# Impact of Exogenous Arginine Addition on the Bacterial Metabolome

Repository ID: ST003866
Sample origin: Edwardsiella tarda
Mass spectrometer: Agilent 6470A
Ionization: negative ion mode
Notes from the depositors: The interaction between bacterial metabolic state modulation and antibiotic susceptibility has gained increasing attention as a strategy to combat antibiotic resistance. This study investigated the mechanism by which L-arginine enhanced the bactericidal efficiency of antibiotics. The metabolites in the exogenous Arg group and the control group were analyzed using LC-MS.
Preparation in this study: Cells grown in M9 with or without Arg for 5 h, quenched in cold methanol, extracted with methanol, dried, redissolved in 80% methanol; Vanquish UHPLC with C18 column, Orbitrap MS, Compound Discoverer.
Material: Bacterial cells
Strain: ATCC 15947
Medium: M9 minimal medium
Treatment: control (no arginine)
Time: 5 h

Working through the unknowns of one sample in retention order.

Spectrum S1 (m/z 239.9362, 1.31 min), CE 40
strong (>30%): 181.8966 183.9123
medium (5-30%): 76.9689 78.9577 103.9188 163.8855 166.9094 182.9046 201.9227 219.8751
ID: Reads as inorganic or metal-containing ion. Estimated probability 0.80. The spectrum may be mixed.

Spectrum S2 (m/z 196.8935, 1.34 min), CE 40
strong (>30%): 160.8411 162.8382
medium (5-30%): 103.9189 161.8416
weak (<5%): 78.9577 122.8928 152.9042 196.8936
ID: Reads as inorganic or metal-containing ion. Estimated probability 0.80. The spectrum may be mixed.

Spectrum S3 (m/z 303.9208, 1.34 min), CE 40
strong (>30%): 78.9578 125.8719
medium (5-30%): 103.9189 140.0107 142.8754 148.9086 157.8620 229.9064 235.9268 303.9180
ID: Reads as inorganic or metal-containing ion. Estimated probability 0.80. The spectrum may be mixed.

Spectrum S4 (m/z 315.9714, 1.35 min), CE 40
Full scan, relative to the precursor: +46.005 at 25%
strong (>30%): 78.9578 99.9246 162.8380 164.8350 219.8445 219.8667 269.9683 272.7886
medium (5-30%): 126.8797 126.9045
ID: Reads as inorganic or metal-containing ion. Estimated probability 0.65.

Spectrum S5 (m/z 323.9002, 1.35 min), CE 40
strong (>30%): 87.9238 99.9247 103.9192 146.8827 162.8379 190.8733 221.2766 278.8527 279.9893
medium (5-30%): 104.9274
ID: Reads as inorganic or metal-containing ion. Estimated probability 0.65. The spectrum may be mixed.

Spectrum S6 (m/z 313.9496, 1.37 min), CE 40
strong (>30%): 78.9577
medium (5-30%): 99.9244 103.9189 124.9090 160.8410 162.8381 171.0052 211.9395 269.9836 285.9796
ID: Reads as inorganic or metal-containing ion. Estimated probability 0.80. The spectrum may be mixed.

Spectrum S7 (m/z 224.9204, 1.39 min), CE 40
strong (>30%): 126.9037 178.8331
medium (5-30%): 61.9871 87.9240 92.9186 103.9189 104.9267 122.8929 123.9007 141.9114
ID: Reads as inorganic or metal-containing ion. Estimated probability 0.80. The spectrum may be mixed.

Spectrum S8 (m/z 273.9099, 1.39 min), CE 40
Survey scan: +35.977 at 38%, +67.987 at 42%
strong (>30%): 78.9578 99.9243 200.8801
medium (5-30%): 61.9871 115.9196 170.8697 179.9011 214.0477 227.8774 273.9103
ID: Reads as inorganic or metal-containing ion. Estimated probability 0.80.
